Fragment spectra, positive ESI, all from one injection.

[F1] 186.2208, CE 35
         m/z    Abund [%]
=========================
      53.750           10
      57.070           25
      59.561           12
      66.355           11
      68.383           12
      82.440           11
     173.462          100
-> Composition C12H28N+; not identified further. This scan alone may not settle the call. Some main peaks are unassigned, so the spectrum may be mixed. tR 11.8 min.

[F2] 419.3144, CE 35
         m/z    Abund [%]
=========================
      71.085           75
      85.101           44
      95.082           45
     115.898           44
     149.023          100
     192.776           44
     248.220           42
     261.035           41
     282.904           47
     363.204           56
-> [M+H]+ of C26H42O4; a weak lead is Maxacalcitol, C=C1C(=CC=C2CCCC3(C)C2CCC3C(C)OCCC(C)(C)O)CC(O)CC1O or something close to it. Some main peaks are unassigned, so the spectrum may be mixed. tR 11.8 min.

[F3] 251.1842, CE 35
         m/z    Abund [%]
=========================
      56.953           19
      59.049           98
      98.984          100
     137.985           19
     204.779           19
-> Ion formula probably C12H27O5+. This scan alone may not settle the call. Some main peaks are unassigned, so the spectrum may be mixed. tR 11.8 min.

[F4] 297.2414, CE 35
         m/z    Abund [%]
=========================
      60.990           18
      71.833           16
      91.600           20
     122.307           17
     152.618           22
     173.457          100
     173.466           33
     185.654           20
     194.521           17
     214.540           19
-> Composition C18H33O3+; not identified further. This scan alone may not settle the call. Some main peaks are unassigned, so the spectrum may be mixed. tR 11.8 min.

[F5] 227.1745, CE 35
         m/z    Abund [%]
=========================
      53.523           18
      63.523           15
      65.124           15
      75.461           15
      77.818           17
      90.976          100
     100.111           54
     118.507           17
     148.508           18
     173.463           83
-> Composition C12H23N2O2+; not identified further. This scan alone may not settle the call. Some main peaks are unassigned, so the spectrum may be mixed. The spectrum may be mixed. tR 11.8 min.

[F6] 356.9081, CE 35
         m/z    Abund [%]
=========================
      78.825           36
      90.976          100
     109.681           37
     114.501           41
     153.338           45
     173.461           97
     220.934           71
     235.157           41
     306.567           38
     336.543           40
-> Likely inorganic or metal-containing ion. This scan alone may not settle the call. Confidence 0.78. tR 11.9 min.

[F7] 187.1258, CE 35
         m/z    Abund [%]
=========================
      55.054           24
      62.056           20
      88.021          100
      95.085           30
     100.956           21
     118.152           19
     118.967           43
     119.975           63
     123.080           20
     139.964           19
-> Composition C9H19N2S+; not identified further. This scan alone may not settle the call. Some main peaks are unassigned, so the spectrum may be mixed. The spectrum may be mixed. tR 11.9 min.

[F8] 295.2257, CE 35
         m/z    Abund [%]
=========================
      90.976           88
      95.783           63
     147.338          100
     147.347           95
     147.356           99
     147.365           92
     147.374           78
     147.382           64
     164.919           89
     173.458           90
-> Composition C18H31O3+; not identified further. This scan alone may not settle the call. Some main peaks are unassigned, so the spectrum may be mixed. The spectrum may be mixed. tR 12.0 min.

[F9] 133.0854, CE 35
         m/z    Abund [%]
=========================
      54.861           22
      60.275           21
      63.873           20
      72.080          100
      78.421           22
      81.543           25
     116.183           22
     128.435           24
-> Composition C6H13O3+; not identified further. This scan alone may not settle the call. Some main peaks are unassigned, so the spectrum may be mixed. tR 12.0 min.

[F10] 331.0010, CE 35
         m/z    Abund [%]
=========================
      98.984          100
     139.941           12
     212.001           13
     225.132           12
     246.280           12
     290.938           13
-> Likely inorganic or metal-containing ion. Confidence 0.65. tR 12.0 min.

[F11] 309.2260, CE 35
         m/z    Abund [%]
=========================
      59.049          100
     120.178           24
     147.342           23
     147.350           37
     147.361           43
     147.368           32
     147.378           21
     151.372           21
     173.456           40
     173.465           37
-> Ion formula probably C15H33O6+. This scan alone may not settle the call. Some main peaks are unassigned, so the spectrum may be mixed. tR 12.0 min.

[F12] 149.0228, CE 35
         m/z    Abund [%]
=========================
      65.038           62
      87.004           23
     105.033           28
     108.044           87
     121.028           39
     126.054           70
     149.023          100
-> Composition C8H5O3+; not identified further. The spectrum may be mixed. tR 12.0 min.

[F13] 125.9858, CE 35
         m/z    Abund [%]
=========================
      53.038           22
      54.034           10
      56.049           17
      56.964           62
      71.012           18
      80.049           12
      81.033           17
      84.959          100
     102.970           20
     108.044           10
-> Likely calcium adduct ion: CaC3H4NO2+. Confidence 0.65. The spectrum may be mixed. tR 12.1 min.

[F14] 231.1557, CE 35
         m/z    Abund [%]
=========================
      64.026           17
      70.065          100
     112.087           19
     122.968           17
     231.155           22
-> Ion C8H19N6O2+, likely [M+H]+ of C8H18N6O2; structure open. Class: Carboxylic acids and derivatives. This scan alone may not settle the call. Confidence 0.93. tR 12.1 min.
Fragment ions: 231.155 C8H19N6O2+ precursor; 112.087 C5H10N3+; 70.065 C4H8N+
Possible structures for C8H18N6O2 [M+H]+ (probability): NC(=O)CNC(=O)C(N)CCCN=C(N)N (15%); none of these (85%)

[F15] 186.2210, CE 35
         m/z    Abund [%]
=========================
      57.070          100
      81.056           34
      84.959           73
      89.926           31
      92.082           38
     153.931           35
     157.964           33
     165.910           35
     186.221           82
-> Composition C12H28N+; not identified further. Some main peaks are unassigned, so the spectrum may be mixed. tR 12.1 min.

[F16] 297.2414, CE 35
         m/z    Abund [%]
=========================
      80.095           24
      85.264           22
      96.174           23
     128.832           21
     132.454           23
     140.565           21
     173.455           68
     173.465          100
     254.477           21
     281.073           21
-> Ion formula probably C18H33O3+. Some main peaks are unassigned, so the spectrum may be mixed. tR 12.1 min.

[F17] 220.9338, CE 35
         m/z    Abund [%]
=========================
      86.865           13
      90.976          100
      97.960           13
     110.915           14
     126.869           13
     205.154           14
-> Likely inorganic or metal-containing ion. Confidence 0.65. tR 12.1 min.

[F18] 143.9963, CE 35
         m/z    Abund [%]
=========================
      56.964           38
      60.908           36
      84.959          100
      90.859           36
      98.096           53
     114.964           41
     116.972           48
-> Likely inorganic or metal-containing ion. Confidence 0.65. tR 12.1 min.

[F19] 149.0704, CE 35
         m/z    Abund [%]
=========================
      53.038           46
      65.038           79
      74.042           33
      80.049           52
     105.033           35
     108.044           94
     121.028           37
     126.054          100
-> Ion formula probably C8H9N2O+. Confidence 0.84. The spectrum may be mixed. tR 12.1 min.
Fragment ions: 108.044 C6H6NO+ (C2H3N lost); 105.033 C7H5O+ (CH4N2 lost); 80.049 C5H6N+ (C3H3NO lost); 65.038 C5H5+ (C3H4N2O lost); 53.038 C4H5+ (C4H4N2O lost)

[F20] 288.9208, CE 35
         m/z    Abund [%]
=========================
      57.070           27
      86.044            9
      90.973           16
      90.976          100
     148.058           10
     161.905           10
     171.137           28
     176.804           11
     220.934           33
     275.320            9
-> Unknown. tR 12.1 min.

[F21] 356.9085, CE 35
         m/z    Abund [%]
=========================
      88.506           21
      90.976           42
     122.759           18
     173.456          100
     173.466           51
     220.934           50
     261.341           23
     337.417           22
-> Likely inorganic or metal-containing ion. This scan alone may not settle the call. Confidence 0.78. tR 12.1 min.

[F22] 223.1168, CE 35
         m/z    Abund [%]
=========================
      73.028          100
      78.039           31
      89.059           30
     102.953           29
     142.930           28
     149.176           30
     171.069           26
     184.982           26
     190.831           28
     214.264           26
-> Ion formula probably C9H19O6+. Some main peaks are unassigned, so the spectrum may be mixed. tR 12.2 min.

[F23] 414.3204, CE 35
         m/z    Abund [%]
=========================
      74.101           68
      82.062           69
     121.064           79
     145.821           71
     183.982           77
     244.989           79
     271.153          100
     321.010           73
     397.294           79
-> Composition C23H44NO5+; not identified further. This scan alone may not settle the call. Some main peaks are unassigned, so the spectrum may be mixed. tR 12.2 min.

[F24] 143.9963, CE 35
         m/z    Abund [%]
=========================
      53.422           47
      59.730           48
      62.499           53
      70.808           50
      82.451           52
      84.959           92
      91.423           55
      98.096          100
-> Likely inorganic or metal-containing ion. This scan alone may not settle the call. Confidence 0.78. tR 12.2 min.

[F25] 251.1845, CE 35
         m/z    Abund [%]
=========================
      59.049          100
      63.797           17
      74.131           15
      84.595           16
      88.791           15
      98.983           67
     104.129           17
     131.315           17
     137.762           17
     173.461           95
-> Ion formula probably C12H27O5+. Some main peaks are unassigned, so the spectrum may be mixed. tR 12.2 min.

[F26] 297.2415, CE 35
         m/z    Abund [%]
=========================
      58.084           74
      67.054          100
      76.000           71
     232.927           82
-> Ion formula probably C18H33O3+. Some main peaks are unassigned, so the spectrum may be mixed. tR 12.2 min.

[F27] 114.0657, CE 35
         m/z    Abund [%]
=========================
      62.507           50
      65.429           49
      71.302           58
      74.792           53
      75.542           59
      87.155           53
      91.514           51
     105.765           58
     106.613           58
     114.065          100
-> Composition C4H8N3O+; not identified further. This scan alone may not settle the call. Some main peaks are unassigned, so the spectrum may be mixed. The spectrum may be mixed. tR 12.3 min.

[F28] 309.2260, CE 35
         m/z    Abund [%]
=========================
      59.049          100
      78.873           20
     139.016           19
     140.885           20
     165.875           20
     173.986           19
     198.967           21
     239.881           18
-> Tentatively PPG (5), CC(O)COC(C)COC(C)COC(C)COC(C)CO (C15H32O6, [M+H]+). Some main peaks are unassigned, so the spectrum may be mixed. tR 12.3 min.

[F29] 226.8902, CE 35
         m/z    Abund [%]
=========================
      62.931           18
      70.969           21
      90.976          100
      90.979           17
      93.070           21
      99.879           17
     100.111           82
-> Likely inorganic or metal-containing ion. This scan alone may not settle the call. Confidence 0.78. The spectrum may be mixed. tR 12.3 min.

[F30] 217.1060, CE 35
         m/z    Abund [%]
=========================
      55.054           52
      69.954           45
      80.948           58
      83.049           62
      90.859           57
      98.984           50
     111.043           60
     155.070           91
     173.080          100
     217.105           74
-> Ion C10H17O5+, likely [M+H]+ of C10H16O5; structure open. Confidence 0.73. tR 12.3 min.
Fragment ions: 217.105 C10H17O5+ precursor; 173.080 C8H13O4+ (C2H4O lost); 155.070 C8H11O3+ (C2H6O2 lost); 111.043 C6H7O2+; 83.049 C5H7O+; 55.054 C4H7+
Possible structures (probability): Lactone G (AA-DEG), O=C1CCCCC(=O)OCCOCCO1 as [M+H]+ (30%); bis(2-hydroxyethyl) hexanedioate, O=C(CCCCC(=O)OCCO)OCCO as [M+H-H2O]+ (17%); none of these (53%)

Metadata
Organism or sample type: Homo sapiens
MS platform: Obitrap ID-X Tribrid
Clinical group: deceased body donor
Time: 2-10 days (fresh, pre-placement)
Material: tibial bone
Method: HILIC, positive ESI, metabolomics
Decomposition stage: Fresh
Dataset: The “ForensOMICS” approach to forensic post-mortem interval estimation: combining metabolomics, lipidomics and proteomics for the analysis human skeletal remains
